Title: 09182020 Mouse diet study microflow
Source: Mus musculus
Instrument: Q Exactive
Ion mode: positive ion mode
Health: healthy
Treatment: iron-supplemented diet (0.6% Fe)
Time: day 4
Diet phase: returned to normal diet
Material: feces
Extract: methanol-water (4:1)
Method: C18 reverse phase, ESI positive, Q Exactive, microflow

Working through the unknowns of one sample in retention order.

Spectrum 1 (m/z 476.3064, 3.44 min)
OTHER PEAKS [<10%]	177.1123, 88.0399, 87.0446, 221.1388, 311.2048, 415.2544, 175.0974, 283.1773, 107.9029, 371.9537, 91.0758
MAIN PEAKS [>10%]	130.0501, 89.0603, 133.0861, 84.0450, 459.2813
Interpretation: Ion formula probably C20H46NO11+. Likely class: Organooxygen compounds. (p = 0.79).
Assigned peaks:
459.2813 C20H43O11+ (NH3 lost)
177.1123 C8H17O4+
133.0861 C6H13O3+
89.0603 C4H9O2+
87.0446 C4H7O2+

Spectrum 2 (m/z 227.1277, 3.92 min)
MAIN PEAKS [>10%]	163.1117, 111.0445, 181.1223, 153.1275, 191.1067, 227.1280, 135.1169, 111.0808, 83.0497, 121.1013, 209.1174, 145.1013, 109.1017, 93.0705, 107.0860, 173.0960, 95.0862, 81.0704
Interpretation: C12H19O4+; most likely C12H18O4 as [M+H]+. No structure assigned. (p = 0.85).
Assigned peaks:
227.1280 C12H19O4+ precursor
209.1174 C12H17O3+ (H2O lost)
191.1067 C12H15O2+ (2 H2O lost)
181.1223 C11H17O2+ (CH2O2 lost)
173.0960 C12H13O+ (3 H2O lost)
163.1117 C11H15O+ (CH2O2 + H2O lost)
153.1275 C10H17O+ (C2H2O3 lost)
145.1013 C11H13+ (CH6O4 lost)
135.1169 C10H15+ (C2H4O4 lost)
111.0808 C7H11O+
111.0445 C6H7O2+
109.1017 C8H13+
107.0860 C8H11+
95.0862 C7H11+
93.0705 C7H9+
83.0497 C5H7O+
81.0704 C6H9+

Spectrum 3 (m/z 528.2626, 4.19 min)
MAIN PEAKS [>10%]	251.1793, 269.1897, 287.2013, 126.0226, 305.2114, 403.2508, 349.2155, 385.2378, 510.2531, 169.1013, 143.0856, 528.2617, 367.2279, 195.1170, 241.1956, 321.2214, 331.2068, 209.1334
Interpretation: Ion formula probably C26H42NO8S+. This ion alone may not settle the call. (p = 0.60).
Assigned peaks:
528.2617 C26H42NO8S+ precursor
510.2531 C26H40NO7S+ (H2O lost)
385.2378 C24H33O4+
367.2279 C24H31O3+
331.2068 C24H27O+
321.2214 C23H29O+
305.2114 C19H29O3+
287.2013 C19H27O2+
251.1793 C19H23+
241.1956 C18H25+
209.1334 C16H17+
195.1170 C15H15+
169.1013 C13H13+
143.0856 C11H11+
126.0226 C2H8NO3S+

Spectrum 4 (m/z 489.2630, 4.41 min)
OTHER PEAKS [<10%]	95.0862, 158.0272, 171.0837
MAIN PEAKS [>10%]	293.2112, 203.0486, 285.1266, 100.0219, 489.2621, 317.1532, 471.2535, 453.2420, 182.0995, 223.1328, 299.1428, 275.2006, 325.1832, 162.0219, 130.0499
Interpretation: Ion formula probably C23H41N2O7S+. (p = 0.69).
Chance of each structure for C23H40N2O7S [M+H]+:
CCCCCC(O)C(C=CC(=O)CCCCCCCC(=O)O)SCC(N)C(=O)NCC(=O)O (in silico) 0.20
not listed 0.80
Assigned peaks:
489.2621 C23H41N2O7S+ precursor
471.2535 C23H39N2O6S+ (H2O lost)
453.2420 C23H37N2O5S+ (2 H2O lost)
325.1832 C18H29O3S+
317.1532 C14H25N2O4S+
299.1428 C14H23N2O3S+
293.2112 C18H29O3+
285.1266 C13H21N2O3S+
275.2006 C18H27O2+
223.1328 C13H19O3+
203.0486 C7H11N2O3S+
182.0995 C10H16NS+
171.0837 C9H15OS+
162.0219 C5H8NO3S+
158.0272 C6H8NO2S+
130.0499 C5H8NO3+
100.0219 C4H6NS+
95.0862 C7H11+

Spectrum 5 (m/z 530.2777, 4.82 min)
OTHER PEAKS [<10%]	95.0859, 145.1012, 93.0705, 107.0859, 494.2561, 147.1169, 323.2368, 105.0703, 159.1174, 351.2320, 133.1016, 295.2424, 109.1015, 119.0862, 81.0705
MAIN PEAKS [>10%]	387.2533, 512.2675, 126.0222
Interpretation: Ion formula probably C26H44NO8S+. (p = 0.88).
Assigned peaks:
387.2533 C24H35O4+
147.1169 C11H15+
145.1012 C11H13+
126.0222 C2H8NO3S+
107.0859 C8H11+
95.0859 C7H11+
93.0705 C7H9+

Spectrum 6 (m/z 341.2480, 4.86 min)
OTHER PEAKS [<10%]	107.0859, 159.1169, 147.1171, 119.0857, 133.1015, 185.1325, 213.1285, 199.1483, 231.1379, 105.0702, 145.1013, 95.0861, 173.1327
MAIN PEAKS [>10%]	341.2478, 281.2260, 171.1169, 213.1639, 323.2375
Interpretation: The ion is C23H33O2+. Likely class: Steroids and steroid derivatives. (p = 1.00).
Assigned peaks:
341.2478 C23H33O2+ precursor
323.2375 C23H31O+ (H2O lost)
231.1379 C15H19O2+
213.1639 C16H21+
213.1285 C15H17O+
199.1483 C15H19+
185.1325 C14H17+
173.1327 C13H17+
171.1169 C13H15+
159.1169 C12H15+
147.1171 C11H15+
145.1013 C11H13+
133.1015 C10H13+
119.0857 C9H11+
107.0859 C8H11+
105.0702 C8H9+
95.0861 C7H11+

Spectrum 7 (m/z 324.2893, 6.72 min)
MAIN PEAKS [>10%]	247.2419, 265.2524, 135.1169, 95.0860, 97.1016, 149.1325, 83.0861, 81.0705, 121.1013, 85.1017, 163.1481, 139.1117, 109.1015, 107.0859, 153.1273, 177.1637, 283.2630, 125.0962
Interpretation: Ion formula probably C20H38NO2+. (p = 0.89).
Assigned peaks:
283.2630 C18H35O2+ (C2H3N lost)
265.2524 C18H33O+ (C2H5NO lost)
247.2419 C18H31+ (C2H7NO2 lost)
177.1637 C13H21+
163.1481 C12H19+
153.1273 C10H17O+
149.1325 C11H17+
139.1117 C9H15O+
135.1169 C10H15+
125.0962 C8H13O+
109.1015 C8H13+
107.0859 C8H11+
97.1016 C7H13+
95.0860 C7H11+
85.1017 C6H13+
83.0861 C6H11+
81.0705 C6H9+

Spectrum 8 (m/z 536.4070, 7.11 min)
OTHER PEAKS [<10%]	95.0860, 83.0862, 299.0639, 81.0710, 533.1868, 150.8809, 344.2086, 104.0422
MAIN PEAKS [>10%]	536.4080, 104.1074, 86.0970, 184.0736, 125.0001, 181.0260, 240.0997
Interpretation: A weak lead: LPC O-20:1, C28H58NO6P, [M+H]+. (p = 0.56).
Assigned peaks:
536.4080 C28H59NO6P+ precursor
240.0997 C8H19NO5P+
184.0736 C5H15NO4P+
181.0260 C5H10O5P+
125.0001 C2H6O4P+
104.1074 C5H14NO+
86.0970 C5H12N+

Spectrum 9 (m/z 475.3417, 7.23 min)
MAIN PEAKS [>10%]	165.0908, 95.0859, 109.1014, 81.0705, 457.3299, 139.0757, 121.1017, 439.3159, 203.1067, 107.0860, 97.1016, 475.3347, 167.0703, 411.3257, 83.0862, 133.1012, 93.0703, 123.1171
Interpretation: Ion formula probably C29H47O5+. (p = 0.84).
Assigned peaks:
411.3257 C28H43O2+ (CH2O2 + H2O lost)
203.1067 C13H15O2+
167.0703 C9H11O3+
165.0908 C10H13O2+
139.0757 C8H11O2+
133.1012 C10H13+
123.1171 C9H15+
109.1014 C8H13+
107.0860 C8H11+
97.1016 C7H13+
95.0859 C7H11+
93.0703 C7H9+
83.0862 C6H11+
81.0705 C6H9+

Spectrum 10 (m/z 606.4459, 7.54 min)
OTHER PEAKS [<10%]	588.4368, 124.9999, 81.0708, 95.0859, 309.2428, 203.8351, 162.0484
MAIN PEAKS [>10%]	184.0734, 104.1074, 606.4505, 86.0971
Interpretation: Low-mass fragments fit 104.1074 C5H14NO+, 86.0971 C5H12N+. Commonly read as 104.1074 (choline), though other structures fit. No confident formula. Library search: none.

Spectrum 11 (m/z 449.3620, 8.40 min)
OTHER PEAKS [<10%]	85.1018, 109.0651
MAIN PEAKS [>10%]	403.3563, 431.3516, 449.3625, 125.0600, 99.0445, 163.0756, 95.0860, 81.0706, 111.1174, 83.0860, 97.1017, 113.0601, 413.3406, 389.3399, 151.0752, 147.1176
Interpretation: The ion is C28H49O4+.

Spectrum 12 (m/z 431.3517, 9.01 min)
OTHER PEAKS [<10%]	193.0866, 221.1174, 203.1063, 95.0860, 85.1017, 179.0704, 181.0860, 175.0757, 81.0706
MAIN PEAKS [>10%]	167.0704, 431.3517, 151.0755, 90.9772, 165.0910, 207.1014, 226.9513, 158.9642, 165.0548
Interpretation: C28H47O3+; most likely C28H46O3 as [M+H]+. No structure assigned. (p = 0.73).
Chance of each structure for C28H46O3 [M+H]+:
CC(=CCC1=C(O)C(C)=C(C)C(=O)C1=O)CCCC(C)CCCC(C)CCCC(C)C 0.25
CC1=C(C)C2=C(CCC(C)(CCCC(C)CCCC(C)CCCC(C)C)O2)C(=O)C1=O 0.19
2-hexadecyl-2,7,8-trimethyl-3,4-dihydrochromene-5,6-dione, CCCCCCCCCCCCCCCCC1(C)CCC2=C(O1)C(C)=C(C)C(=O)C2=O 0.03
not listed 0.53
Assigned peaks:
431.3517 C28H47O3+ precursor
221.1174 C13H17O3+
207.1014 C12H15O3+
203.1063 C13H15O2+
193.0866 C11H13O3+
181.0860 C10H13O3+
179.0704 C10H11O3+
175.0757 C11H11O2+
167.0704 C9H11O3+
165.0910 C10H13O2+
165.0548 C9H9O3+
151.0755 C9H11O2+
95.0860 C7H11+
85.1017 C6H13+
81.0706 C6H9+
